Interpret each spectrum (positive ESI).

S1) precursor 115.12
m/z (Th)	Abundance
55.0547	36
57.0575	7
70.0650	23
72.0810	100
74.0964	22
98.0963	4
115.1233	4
No formula scored well. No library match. Observed at 609 s.

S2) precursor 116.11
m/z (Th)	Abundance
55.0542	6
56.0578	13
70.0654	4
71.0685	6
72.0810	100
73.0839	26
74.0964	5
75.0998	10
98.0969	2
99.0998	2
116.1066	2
No formula scored well. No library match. Observed at 609 s.

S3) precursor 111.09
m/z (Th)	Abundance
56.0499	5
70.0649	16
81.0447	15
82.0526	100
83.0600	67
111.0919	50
Small ions: 83.0600 C4H7N2+, 81.0447 C4H5N2+, 70.0649 C4H8N+. Often a marker: 70.0649 (proline immonium); isomers are possible. No formula scored well. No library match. Observed at 610 s.

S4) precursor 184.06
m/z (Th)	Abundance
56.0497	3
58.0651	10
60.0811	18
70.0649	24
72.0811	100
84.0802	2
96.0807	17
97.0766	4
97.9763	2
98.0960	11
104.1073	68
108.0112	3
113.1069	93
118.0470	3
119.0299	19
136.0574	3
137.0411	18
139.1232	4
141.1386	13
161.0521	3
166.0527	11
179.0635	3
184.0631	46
Small ions: 96.0807 C6H10N+, 72.0811 C4H10N+, 70.0649 C4H8N+, 60.0811 C3H10N+, 58.0651 C3H8N+. Often a marker: 70.0649 (proline immonium); isomers are possible. No formula scored well. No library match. Observed at 611 s.

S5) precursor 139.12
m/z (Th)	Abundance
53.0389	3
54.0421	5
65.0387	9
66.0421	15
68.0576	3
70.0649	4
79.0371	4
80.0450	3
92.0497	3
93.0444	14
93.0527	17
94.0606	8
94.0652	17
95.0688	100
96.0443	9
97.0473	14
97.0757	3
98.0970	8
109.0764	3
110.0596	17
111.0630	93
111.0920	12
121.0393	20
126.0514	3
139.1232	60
No formula scored well. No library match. Observed at 612 s.

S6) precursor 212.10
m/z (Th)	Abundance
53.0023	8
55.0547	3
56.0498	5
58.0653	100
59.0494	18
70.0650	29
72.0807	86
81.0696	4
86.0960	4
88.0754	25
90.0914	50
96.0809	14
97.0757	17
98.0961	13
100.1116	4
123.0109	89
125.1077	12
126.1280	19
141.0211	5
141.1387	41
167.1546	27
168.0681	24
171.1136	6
Small ions: 97.0757 C5H9N2+, 90.0914 C4H12NO+, 88.0754 C4H10NO+, 72.0807 C4H10N+, 70.0650 C4H8N+, 59.0494 C3H7O+, 58.0653 C3H8N+. Often a marker: 70.0650 (proline immonium); isomers are possible. No formula scored well. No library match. Observed at 613 s.

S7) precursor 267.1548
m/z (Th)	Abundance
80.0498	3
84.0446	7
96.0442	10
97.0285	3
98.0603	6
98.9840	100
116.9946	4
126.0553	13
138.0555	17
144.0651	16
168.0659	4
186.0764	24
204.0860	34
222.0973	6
No formula scored well. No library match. Observed at 619 s.

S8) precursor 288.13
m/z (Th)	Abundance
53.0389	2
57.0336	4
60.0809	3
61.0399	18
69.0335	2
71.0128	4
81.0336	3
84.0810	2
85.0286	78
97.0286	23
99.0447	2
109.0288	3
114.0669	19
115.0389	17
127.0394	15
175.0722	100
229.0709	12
Small ions: 115.0389 C5H7O3+, 85.0286 C4H5O2+. Often a marker: 85.0286 (the acylcarnitine marker); isomers are possible. No formula scored well. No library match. Observed at 620 s.

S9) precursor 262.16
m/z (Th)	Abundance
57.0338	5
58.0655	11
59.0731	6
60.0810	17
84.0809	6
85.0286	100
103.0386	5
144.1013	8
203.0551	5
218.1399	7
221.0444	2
Small ions: 85.0286 C4H5O2+, 84.0809 C5H10N+, 60.0810 C3H10N+, 58.0655 C3H8N+. Often a marker: 85.0286 (the acylcarnitine marker); isomers are possible. No formula scored well. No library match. Observed at 621 s.

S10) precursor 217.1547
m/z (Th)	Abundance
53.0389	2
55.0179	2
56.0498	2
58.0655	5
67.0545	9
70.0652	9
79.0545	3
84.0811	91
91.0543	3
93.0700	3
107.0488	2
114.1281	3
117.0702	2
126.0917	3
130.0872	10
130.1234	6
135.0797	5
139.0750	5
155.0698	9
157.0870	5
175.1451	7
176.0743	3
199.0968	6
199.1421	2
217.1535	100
Small ions: 84.0811 C5H10N+, 70.0652 C4H8N+, 67.0545 C5H7+, 58.0655 C3H8N+. Often a marker: 84.0811 (lysine or pipecolate immonium); isomers are possible. No formula scored well. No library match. Observed at 622 s.

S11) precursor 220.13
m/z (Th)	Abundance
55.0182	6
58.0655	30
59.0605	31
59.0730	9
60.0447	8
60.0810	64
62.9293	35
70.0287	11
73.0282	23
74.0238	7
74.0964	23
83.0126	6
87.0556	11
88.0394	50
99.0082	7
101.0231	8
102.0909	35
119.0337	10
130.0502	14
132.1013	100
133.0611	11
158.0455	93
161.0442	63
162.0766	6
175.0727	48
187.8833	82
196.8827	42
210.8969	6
Small ions: 130.0502 C5H8NO3+, 101.0231 C4H5O3+, 88.0394 C3H6NO2+, 87.0556 C3H7N2O+, 83.0126 C4H3O2+, 74.0964 C4H12N+, 74.0238 C2H4NO2+, 73.0282 C3H5O2+, 70.0287 C3H4NO+, 60.0810 C3H10N+, 60.0447 C2H6NO+, 59.0605 C2H7N2+, 58.0655 C3H8N+, 55.0182 C3H3O+. No formula scored well. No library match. Observed at 623 s.

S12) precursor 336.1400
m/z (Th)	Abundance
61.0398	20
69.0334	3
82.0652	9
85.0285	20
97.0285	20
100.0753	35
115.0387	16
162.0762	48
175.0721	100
Small ions: 162.0762 C6H12NO4+, 115.0387 C5H7O3+, 100.0753 C5H10NO+, 97.0285 C5H5O2+, 85.0285 C4H5O2+, 82.0652 C5H8N+. No formula scored well. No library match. Observed at 623 s.

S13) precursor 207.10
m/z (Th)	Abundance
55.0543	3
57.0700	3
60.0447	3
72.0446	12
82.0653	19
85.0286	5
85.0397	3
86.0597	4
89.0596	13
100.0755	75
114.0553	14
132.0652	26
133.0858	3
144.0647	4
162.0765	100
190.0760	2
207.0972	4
Small ions: 100.0755 C5H10NO+, 89.0596 C4H9O2+, 85.0286 C4H5O2+, 82.0653 C5H8N+, 72.0446 C3H6NO+. No formula scored well. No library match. Observed at 624 s.

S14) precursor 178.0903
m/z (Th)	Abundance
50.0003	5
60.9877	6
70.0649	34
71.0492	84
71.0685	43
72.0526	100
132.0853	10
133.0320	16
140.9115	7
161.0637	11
Composition C6H13N2O4+; not identified further. The selected precursor is its M+1 isotope peak. Observed at 626 s.

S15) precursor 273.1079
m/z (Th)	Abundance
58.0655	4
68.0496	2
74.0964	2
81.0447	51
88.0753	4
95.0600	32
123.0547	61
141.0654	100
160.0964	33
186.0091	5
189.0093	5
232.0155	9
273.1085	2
Small ions: 141.0654 C6H9N2O2+, 95.0600 C5H7N2+, 81.0447 C4H5N2+. No formula scored well. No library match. Observed at 626 s.

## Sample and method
Species: Homo sapiens
MS platform: Q Exactive
Preparation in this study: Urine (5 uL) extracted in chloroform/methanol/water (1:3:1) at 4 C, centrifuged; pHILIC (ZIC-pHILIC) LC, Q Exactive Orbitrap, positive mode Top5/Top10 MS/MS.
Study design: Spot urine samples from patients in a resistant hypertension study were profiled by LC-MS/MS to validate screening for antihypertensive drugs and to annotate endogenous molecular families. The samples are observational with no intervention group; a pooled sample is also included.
Material: urine
Method: pHILIC, Q Exactive, positive mode MS/MS
Clinical group: resistant hypertension patients
Extract: chloroform/methanol/water (1:3:1)
Smoking: ExSmoker
Dataset: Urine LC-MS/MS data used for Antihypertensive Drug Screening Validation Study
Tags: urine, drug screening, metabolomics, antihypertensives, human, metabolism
